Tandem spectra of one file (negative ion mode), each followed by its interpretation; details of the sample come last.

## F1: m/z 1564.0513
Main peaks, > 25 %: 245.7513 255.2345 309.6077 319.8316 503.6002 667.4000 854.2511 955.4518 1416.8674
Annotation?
Best ion formula, uncertain: C87H153O19P2-. Much of the strong signal is not assigned to this ion. Elutes at 3.3 min. Collision energy 27.5.

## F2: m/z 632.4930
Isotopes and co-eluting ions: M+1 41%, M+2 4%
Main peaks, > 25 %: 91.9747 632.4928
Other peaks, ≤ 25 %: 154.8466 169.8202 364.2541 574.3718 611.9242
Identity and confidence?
Ranked ion formulas (unconfirmed): C35H70NO6S- (score 0.32, explains 46%). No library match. Elutes at 7.6 min. Collision energy 27.5.

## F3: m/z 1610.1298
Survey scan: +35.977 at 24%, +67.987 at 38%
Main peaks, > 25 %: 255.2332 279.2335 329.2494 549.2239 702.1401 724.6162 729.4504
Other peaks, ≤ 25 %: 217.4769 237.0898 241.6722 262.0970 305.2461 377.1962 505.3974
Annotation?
Tentatively the lipid PC 38:6 (C46H80NO8P, [2M-H]-). Another ion of the same compound would help confirm this. Confidence 0.55. Elutes at 9.5 min. Collision energy 27.5.
Fragment ions: 255.2332 = C16H31O2-; 279.2335 = C18H31O2-; 305.2461 = C15H33N2O4-

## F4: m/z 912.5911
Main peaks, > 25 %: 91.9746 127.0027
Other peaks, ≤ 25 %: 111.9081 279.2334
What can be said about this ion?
Best ion formula, uncertain: C47H88NNaO12P-. Another ion of the same compound would help confirm this. Confidence 0.78. Elutes at 11.2 min. Collision energy 27.5.
Fragment ions: 127.0027 = C3H4NaO4-

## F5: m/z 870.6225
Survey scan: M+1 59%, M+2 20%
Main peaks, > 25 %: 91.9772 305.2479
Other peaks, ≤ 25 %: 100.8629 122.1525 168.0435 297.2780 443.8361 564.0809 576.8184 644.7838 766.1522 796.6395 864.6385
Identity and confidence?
Likely formula C47H88NO8P ([M+HCOO]-, ion C48H89NO10P-). Class: Glycerophospholipids. A better scan would help confirm this. Confidence 0.93. Elutes at 12.9 min. Collision energy 27.5.
Fragment ions: 168.0435 = C4H11NO4P-; 305.2479 = C20H33O2-; 796.6395 = C47H89O7P-•

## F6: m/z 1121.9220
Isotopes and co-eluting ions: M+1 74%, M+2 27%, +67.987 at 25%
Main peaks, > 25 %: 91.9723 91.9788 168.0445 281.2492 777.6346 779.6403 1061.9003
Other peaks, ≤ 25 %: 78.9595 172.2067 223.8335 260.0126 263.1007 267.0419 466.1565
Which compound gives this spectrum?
Losses from the precursor: C2H4O2 to 1061.9003. Low-mass fragments fit 172.2067 C11H26N-. No confident formula. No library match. Elutes at 20.6 min. Collision energy 27.5.

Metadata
Mass spectrometer: Thermo Q Exactive Orbitrap
Run type: pooled QC
Run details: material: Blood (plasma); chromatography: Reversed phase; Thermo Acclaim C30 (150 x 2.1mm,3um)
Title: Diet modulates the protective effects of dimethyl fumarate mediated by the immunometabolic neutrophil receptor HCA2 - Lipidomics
